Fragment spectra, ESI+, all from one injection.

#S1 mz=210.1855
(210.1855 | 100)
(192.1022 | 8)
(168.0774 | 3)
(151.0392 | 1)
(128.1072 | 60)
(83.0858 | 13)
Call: C13H24NO+; most likely C13H23NO as [M+H]+. No structure assigned. (p = 0.86). tR 9.8 min.
Peak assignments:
- 83.0858 C6H11+
- 128.1072 C7H14NO+ (C6H10 lost)
- 210.1855 precursor

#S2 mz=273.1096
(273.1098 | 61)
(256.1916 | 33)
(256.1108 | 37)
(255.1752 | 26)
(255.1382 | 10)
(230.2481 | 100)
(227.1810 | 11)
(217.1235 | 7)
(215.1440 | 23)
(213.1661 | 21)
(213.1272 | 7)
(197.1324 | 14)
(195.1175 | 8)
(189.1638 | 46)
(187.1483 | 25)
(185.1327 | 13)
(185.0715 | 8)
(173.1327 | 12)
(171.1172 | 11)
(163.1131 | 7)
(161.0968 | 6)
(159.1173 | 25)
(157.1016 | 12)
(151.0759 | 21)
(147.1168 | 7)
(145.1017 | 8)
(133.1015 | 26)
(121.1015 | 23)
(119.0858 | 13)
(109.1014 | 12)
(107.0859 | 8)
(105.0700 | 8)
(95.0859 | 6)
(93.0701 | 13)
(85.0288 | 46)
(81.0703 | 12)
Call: Best ion formula, uncertain: C14H18NaO4+. tR 10.1 min.

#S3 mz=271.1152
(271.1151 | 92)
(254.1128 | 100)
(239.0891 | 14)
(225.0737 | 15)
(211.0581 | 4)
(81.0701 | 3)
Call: Losses from the precursor: CH4O to 239.0891, C2H6O to 225.0737. Candidate ion formulas, none certain: C17H19OS+ (score 0.73, explains 96%); C11H20NaO6+ (score 0.15, explains 92%). Assuming C17H19OS+: assigned ions: 239.0891 C16H15S+, 225.0737 C15H13S+. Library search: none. tR 10.1 min.

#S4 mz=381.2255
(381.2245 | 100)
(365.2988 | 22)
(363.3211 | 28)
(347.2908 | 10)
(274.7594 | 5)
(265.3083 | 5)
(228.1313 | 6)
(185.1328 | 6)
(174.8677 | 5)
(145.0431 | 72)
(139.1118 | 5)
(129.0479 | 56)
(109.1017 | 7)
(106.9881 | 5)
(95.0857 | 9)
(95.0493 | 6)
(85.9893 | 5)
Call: Composition C19H34NaO6+; not identified further. This ion alone may not settle the call. tR 10.2 min.

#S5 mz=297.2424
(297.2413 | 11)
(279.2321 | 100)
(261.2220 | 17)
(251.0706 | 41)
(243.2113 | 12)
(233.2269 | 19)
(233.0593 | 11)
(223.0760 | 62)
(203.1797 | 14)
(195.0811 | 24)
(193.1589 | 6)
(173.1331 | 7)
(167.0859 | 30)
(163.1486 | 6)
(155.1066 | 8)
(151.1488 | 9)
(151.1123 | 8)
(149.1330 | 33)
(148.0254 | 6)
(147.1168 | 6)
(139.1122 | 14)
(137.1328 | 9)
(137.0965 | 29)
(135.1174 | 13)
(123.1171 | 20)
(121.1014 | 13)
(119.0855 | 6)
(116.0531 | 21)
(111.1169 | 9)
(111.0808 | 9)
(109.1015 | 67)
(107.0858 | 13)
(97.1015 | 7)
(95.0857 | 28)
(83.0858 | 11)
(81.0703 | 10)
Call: C18H33O3+; most likely C18H32O3 as [M+H]+. No structure assigned. (p = 0.73). tR 10.2 min.
Peak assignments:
- 81.0703 C6H9+
- 83.0858 C6H11+
- 95.0857 C7H11+
- 97.1015 C7H13+
- 107.0858 C8H11+
- 109.1015 C8H13+
- 111.0808 C7H11O+
- 111.1169 C8H15+
- 119.0855 C9H11+
- 121.1014 C9H13+
- 123.1171 C9H15+
- 135.1174 C10H15+
- 137.0965 C9H13O+
- 137.1328 C10H17+
- 139.1122 C9H15O+
- 147.1168 C11H15+
- 149.1330 C11H17+
- 151.1123 C10H15O+
- 151.1488 C11H19+
- 155.1066 C9H15O2+
- 163.1486 C12H19+
- 193.1589 C13H21O+
- 203.1797 C15H23+ (C3H10O3 lost)
- 233.2269 C17H29+ (CH2O2 + H2O lost)
- 243.2113 C18H27+ (3 H2O lost)
- 261.2220 C18H29O+ (2 H2O lost)
- 279.2321 C18H31O2+ (H2O lost)
- 297.2413 precursor

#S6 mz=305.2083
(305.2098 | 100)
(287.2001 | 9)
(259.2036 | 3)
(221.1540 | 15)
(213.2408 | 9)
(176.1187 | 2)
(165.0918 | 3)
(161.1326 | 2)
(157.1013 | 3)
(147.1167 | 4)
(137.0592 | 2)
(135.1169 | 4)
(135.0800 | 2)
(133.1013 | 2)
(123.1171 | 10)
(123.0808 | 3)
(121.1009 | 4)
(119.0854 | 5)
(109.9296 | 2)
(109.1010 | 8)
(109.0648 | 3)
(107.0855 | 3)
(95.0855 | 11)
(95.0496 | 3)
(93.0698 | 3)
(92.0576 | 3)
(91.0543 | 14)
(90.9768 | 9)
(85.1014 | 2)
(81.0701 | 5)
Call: Losses from the precursor: CH2O2 to 259.2036. Low-mass fragments fit 135.1169 C10H15+, 123.1171 C9H15+, 123.0808 C8H11O+, 121.1009 C9H13+, 109.1010 C8H13+, 107.0855 C8H11+, 95.0855 C7H11+, 95.0496 C6H7O+, 93.0698 C7H9+, 91.0543 C7H7+, 85.1014 C6H13+, 81.0701 C6H9+. Often a marker: 91.0543 (benzyl or tropylium); isomers are possible. Candidate ion formulas, none certain: C14H29N2O5+ (score 0.17, explains 78%); C17H30NaO3+ (score 0.08, explains 84%). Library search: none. tR 10.3 min.

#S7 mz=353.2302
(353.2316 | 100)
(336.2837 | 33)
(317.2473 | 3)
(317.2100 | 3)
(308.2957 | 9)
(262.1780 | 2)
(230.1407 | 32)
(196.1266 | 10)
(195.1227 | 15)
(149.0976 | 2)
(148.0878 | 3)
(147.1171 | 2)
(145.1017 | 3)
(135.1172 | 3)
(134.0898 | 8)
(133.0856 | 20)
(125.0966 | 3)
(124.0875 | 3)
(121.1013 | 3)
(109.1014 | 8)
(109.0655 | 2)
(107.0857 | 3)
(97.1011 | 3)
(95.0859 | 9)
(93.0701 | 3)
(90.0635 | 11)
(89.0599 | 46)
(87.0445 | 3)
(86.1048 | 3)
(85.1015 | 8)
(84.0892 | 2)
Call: Best ion formula, uncertain: C18H34NaO5+. This ion alone may not settle the call. (p = 0.53). tR 10.3 min.
Peak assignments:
- 85.1015 C6H13+
- 87.0445 C4H7O2+
- 93.0701 C7H9+
- 95.0859 C7H11+
- 97.1011 C7H13+
- 107.0857 C8H11+
- 109.0655 C7H9O+
- 109.1014 C8H13+
- 121.1013 C9H13+
- 125.0966 C8H13O+
- 135.1172 C10H15+
- 145.1017 C11H13+
- 147.1171 C11H15+
- 195.1227 C8H19O5+
- 353.2316 precursor

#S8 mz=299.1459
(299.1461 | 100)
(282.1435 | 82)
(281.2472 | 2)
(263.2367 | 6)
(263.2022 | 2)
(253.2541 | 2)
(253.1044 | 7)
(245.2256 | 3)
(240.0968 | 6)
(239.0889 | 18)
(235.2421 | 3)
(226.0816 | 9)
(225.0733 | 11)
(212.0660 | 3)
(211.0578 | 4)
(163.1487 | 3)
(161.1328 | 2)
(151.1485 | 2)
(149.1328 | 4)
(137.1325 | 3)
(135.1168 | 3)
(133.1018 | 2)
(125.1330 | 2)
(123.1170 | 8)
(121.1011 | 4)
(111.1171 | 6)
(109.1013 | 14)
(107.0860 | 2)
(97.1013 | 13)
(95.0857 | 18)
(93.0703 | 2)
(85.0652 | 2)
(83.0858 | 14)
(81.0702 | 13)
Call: C19H23OS+; most likely C19H22OS as [M+H]+. No structure assigned. (p = 0.72). tR 10.7 min.
Peak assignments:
- 81.0702 C6H9+
- 83.0858 C6H11+
- 95.0857 C7H11+
- 97.1013 C7H13+
- 109.1013 C8H13+
- 111.1171 C8H15+
- 121.1011 C9H13+
- 123.1170 C9H15+
- 137.1325 C10H17+
- 149.1328 C11H17+
- 211.0578 C14H11S+ (C5H12O lost)
- 225.0733 C15H13S+ (C4H10O lost)
- 226.0816 C15H14S+•
- 239.0889 C16H15S+ (C3H8O lost)
- 253.1044 C17H17S+ (C2H6O lost)
- 282.1435 C19H22S+•
- 299.1461 precursor

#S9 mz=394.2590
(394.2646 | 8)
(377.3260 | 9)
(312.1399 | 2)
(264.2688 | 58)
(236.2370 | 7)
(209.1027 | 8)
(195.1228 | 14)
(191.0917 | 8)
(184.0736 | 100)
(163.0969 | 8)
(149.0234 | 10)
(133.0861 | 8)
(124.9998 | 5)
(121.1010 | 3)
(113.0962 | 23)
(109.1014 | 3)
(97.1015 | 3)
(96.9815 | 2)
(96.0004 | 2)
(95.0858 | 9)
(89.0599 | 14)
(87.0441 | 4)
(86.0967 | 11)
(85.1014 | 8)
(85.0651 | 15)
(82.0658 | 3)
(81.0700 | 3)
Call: Candidate ion formulas, none certain: C22H36NO5+ (score 0.77, explains 89%). Assuming C22H36NO5+: peaks explained: 264.2688 C18H34N+, 236.2370 C16H30N+, 195.1228 C8H19O5+, 191.0917 C8H15O5+, 163.0969 C7H15O4+, 149.0234 C8H5O3+, 113.0962 C7H13O+, 95.0858 C7H11+, 86.0967 C5H12N+, 85.1014 C6H13+, 85.0651 C5H9O+. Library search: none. tR 10.8 min.

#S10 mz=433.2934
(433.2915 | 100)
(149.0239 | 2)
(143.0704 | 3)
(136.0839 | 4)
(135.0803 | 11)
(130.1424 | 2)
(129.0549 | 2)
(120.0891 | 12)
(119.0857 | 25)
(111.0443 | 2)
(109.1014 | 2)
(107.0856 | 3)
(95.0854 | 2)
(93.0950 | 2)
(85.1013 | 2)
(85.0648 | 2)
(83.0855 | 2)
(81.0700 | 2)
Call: Low-mass fragments fit 143.0704 C7H11O3+, 129.0549 C6H9O3+, 119.0857 C9H11+, 111.0443 C6H7O2+, 109.1014 C8H13+, 107.0856 C8H11+, 95.0854 C7H11+, 85.1013 C6H13+, 83.0855 C6H11+, 81.0700 C6H9+. No formula scored well. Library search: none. tR 10.8 min.

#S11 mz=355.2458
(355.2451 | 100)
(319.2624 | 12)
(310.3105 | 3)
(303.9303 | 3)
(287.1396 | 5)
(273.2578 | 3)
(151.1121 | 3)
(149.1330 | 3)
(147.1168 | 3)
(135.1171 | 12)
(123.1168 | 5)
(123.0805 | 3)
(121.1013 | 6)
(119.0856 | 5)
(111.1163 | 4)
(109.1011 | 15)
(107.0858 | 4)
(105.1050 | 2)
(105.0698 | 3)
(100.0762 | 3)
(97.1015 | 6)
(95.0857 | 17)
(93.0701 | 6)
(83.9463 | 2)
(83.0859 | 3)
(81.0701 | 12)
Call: C18H36NaO5+; most likely C18H36O5 as [M+Na]+. No structure assigned. This ion alone may not settle the call. (p = 0.84). tR 10.9 min.
Peak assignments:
- 81.0701 C6H9+
- 83.0859 C6H11+
- 93.0701 C7H9+
- 95.0857 C7H11+
- 97.1015 C7H13+
- 105.0698 C8H9+
- 107.0858 C8H11+
- 109.1011 C8H13+
- 111.1163 C8H15+
- 119.0856 C9H11+
- 121.1013 C9H13+
- 123.0805 C8H11O+
- 123.1168 C9H15+
- 135.1171 C10H15+
- 147.1168 C11H15+
- 149.1330 C11H17+
- 151.1121 C10H15O+
- 355.2451 precursor

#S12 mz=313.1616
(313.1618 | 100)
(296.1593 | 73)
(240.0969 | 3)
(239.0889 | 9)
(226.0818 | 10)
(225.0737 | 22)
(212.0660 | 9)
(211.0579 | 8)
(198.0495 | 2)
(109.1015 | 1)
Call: Best ion formula, uncertain: C20H25OS+. (p = 0.51). tR 11.0 min.
Peak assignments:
- 211.0579 C14H11S+
- 212.0660 C14H12S+•
- 225.0737 C15H13S+ (C5H12O lost)
- 226.0818 C15H14S+•
- 239.0889 C16H15S+ (C4H10O lost)
- 296.1593 C20H24S+•
- 313.1618 precursor

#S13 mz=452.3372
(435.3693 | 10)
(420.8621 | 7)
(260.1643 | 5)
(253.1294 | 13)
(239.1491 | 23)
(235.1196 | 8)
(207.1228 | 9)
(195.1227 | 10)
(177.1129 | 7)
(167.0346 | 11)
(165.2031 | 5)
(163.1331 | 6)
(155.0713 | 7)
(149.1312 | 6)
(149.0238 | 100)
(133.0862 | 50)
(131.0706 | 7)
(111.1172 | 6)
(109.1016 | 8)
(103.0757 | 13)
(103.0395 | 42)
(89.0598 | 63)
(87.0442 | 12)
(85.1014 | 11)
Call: Best ion formula, uncertain: C26H46NO5+. (p = 0.68). tR 11.0 min.
Peak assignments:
- 85.1014 C6H13+
- 87.0442 C4H7O2+
- 103.0395 C4H7O3+
- 103.0757 C5H11O2+
- 109.1016 C8H13+
- 111.1172 C8H15+
- 131.0706 C6H11O3+
- 149.0238 C8H5O3+
- 155.0713 C8H11O3+
- 163.1331 C8H19O3+
- 167.0346 C8H7O4+
- 195.1227 C8H19O5+
- 207.1228 C9H19O5+

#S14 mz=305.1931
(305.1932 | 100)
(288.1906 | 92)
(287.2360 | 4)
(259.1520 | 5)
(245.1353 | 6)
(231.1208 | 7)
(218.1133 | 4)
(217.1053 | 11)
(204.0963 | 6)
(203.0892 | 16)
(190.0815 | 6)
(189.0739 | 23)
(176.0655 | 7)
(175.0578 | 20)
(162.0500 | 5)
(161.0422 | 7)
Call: Candidate ion formulas, none certain: C19H29OS+ (score 0.35, explains 95%). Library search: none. tR 11.0 min.

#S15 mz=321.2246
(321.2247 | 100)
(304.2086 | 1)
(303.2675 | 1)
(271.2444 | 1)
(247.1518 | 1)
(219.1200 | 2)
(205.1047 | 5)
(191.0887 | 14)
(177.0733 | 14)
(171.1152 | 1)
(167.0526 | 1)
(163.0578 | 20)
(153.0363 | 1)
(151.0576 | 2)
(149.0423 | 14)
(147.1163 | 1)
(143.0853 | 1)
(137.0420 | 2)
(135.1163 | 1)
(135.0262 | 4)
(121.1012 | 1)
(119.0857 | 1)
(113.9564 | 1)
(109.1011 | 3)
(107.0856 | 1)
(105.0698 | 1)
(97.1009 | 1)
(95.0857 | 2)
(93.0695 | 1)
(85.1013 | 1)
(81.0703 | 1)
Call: Candidate ion formulas, none certain: C20H33OS+ (score 0.81, explains 90%). Assuming C20H33OS+: assigned ions: 247.1518 C16H23S+, 219.1200 C14H19S+, 205.1047 C13H17S+, 191.0887 C12H15S+, 177.0733 C11H13S+, 167.0526 C9H11OS+, 163.0578 C10H11S+, 153.0363 C8H9OS+, 151.0576 C9H11S+, 149.0423 C9H9S+, 147.1163 C11H15+, 143.0853 C11H11+, 137.0420 C8H9S+, 135.1163 C10H15+, 135.0262 C8H7S+, 121.1012 C9H13+, 119.0857 C9H11+, 109.1011 C8H13+, 107.0856 C8H11+, 105.0698 C8H9+, 97.1009 C7H13+, 95.0857 C7H11+, 93.0695 C7H9+, 85.1013 C6H13+, 81.0703 C6H9+. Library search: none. tR 11.1 min.

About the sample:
Source given for the study: environmental samples
Instrument: Q-Exactive
Preparation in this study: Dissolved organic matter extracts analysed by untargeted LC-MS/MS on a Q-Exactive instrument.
This injection: material: seawater dissolved organic matter extract; method: Q-Exactive LC-MS/MS
Dataset: DOM Scripps Pier - 02162016
Accession: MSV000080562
